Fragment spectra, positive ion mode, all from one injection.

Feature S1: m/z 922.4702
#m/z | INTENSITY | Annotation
211.1438 | 999 | C11H19N2O2+
183.1490 | 899 | C10H19N2O+
225.1272 | 659 | C16H17O+
326.2065 | 405 | C16H28N3O4+
116.0705 | 392 | C5H10NO2+
243.1379 | 326 | C16H19O2+
207.1168 | 289 | C16H15+
183.1164 | 271 | C14H15+
326.1376 | 257 | C19H20NO4+
327.1453 | 227 | 
597.2670 | 197 | 
355.1401 | 161 | 
141.0696 | 150 | C11H9+
354.1313 | 135 | C16H16N7O3+
181.1010 | 128 | C14H13+
155.0851 | 125 | C12H11+
569.2746 | 110 | 
169.1010 | 108 | C13H13+
143.0854 | 101 | C11H11+
245.0433 | 93 | C13H9O5+
197.1322 | 87 | C15H17+
197.0956 | 74 | C14H13O+
122.0349 | 69 | C5H4N3O+
179.0854 | 69 | C14H11+
229.1543 | 61 | C11H21N2O3+
353.1228 | 59 | 
182.1037 | 56 | 
551.2653 | 34 | 
Tentative composition C50H64N7O10+. Retention 288 s.

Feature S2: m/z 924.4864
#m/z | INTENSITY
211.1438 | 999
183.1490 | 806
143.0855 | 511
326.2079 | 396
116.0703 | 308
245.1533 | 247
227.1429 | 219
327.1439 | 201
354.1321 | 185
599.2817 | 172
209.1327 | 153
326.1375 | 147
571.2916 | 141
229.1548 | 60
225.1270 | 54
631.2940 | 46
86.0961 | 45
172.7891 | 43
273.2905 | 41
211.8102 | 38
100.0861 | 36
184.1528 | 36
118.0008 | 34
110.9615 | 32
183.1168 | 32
Low-mass fragments fit 143.0855 C11H11+, 116.0703 C5H10NO2+. Retention 293 s.

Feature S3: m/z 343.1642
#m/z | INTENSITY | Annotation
132.0442 | 999 | C8H6NO+
297.1225 | 180 | C17H17N2O3+
251.0807 | 176 | 
297.1945 | 111 | 
178.0861 | 96 | C10H12NO2+
150.0551 | 77 | C8H8NO2+
212.1078 | 47 | C14H14NO+
269.0916 | 36 | 
Tentatively CCOC(=O)Nc1ccccc1Cc1ccccc1NC(=O)OCC or a related isomer (C19H22N2O4, [M+H]+). Class: Benzene and substituted derivatives. Retention 285 s.
Chance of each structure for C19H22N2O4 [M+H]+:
CCOC(=O)Nc1ccccc1Cc1ccccc1NC(=O)OCC, p=0.32
CCOC(=O)Nc1ccc(Cc2ccc(NC(=O)OCC)cc2)cc1, p=0.26
CCOC(=O)Nc1ccc(Cc2ccccc2NC(=O)OCC)cc1, p=0.06
not listed, p=0.36

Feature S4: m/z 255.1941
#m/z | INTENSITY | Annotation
223.0412 | 999 | 
195.1377 | 332 | C12H19O2+
85.1012 | 271 | C6H13+
113.0959 | 245 | C7H13O+
237.1490 | 194 | 
237.1825 | 181 | 
95.0854 | 158 | C7H11+
109.1014 | 145 | C8H13+
149.1327 | 134 | C11H17+
125.0961 | 132 | C8H13O+
107.0854 | 127 | C8H11+
191.1792 | 108 | C14H23+
153.0912 | 93 | C9H13O2+
121.1013 | 88 | C9H13+
209.1538 | 86 | C13H21O2+
209.1898 | 76 | C14H25O+
135.1166 | 52 | C10H15+
81.0701 | 48 | C6H9+
93.0699 | 42 | C7H9+
83.0856 | 39 | 
151.1482 | 38 | 
209.2081 | 38 | 
97.0645 | 38 | 
125.0598 | 37 | 
139.0754 | 37 | 
221.0461 | 35 | 
123.1168 | 31 | 
219.1744 | 30 | 
Tentative composition C15H27O3+. Retention 288 s.

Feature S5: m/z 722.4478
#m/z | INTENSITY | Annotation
222.1852 | 999 | C14H24NO+
319.2375 | 981 | C19H31N2O2+
722.4476 | 589 | C40H60N5O7+ (precursor)
466.3057 | 586 | C28H40N3O3+
494.3007 | 492 | C29H40N3O4+
229.1547 | 286 | C11H21N2O3+
250.1799 | 239 | C15H24NO2+
138.0912 | 229 | C8H12NO+
676.4418 | 179 | C39H58N5O5+
347.2330 | 113 | C20H31N2O3+
301.2269 | 85 | C19H29N2O+
180.1382 | 84 | C11H18NO+
152.1068 | 75 | C9H14NO+
704.4371 | 72 | C40H58N5O6+
234.1855 | 51 | C15H24NO+
228.0086 | 50 | 
563.3585 | 47 | C33H47N4O4+
194.1904 | 44 | C13H24N+
183.1485 | 40 | 
Tentative composition C40H60N5O7+. Retention 289 s.

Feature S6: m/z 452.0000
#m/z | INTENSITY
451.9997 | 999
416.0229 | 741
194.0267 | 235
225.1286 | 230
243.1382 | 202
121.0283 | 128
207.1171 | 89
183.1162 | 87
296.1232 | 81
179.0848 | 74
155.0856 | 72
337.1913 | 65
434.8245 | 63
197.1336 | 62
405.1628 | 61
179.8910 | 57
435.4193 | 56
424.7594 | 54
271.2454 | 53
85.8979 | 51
Neutral losses: HCl to 416.0229. Low-mass fragments fit 155.0856 C12H11+. Retention 287 s.

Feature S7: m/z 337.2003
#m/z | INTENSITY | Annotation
291.1948 | 999 | C18H27O3+
275.1636 | 692 | C17H23O3+
263.2001 | 207 | C17H27O2+
100.0214 | 186 | 
279.0616 | 91 | 
179.1064 | 77 | C11H15O2+
190.0317 | 76 | 
247.1690 | 74 | C16H23O2+
158.0635 | 69 | 
273.1846 | 64 | C18H25O2+
175.0865 | 54 | 
319.1907 | 49 | C19H27O4+
221.0740 | 49 | 
163.0751 | 30 | 
Ion C19H29O5+, likely [M+H]+ of C19H28O5; structure open. Retention 286 s.

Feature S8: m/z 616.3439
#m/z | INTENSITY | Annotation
259.0920 | 999 | C10H15N2O6+
84.0444 | 874 | C4H6NO+
102.0548 | 703 | C4H8NO2+
241.0816 | 497 | C10H13N2O5+
130.0497 | 292 | C5H8NO3+
148.0602 | 231 | C5H10NO4+
340.2468 | 168 | C19H34NO4+
277.1028 | 139 | C10H17N2O7+
195.0759 | 98 | C9H11N2O3+
208.0428 | 98 | 
213.0863 | 79 | C9H13N2O4+
118.0860 | 40 | C5H12NO2+
312.2528 | 40 | C18H34NO3+
[M+H]+ of C29H49N3O11; probably CCCCCCCCCCCCCC(=O)NC(CCC(=O)NC(CCC(=O)O)C(=O)O)C(=O)NC(CCC(=O)O)C(=O)O or a near isomer. Retention 293 s.
Chance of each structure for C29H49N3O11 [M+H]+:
CCCCCCCCCCCCCC(=O)NC(CCC(=O)NC(CCC(=O)O)C(=O)O)C(=O)NC(CCC(=O)O)C(=O)O, p=0.72
not listed, p=0.28

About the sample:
Source: Pseudomonas
Mass spectrometer: Q Exactive
Data set: Fractions Pseudomonas
Tags: Bioactivity guided fractionation
Repository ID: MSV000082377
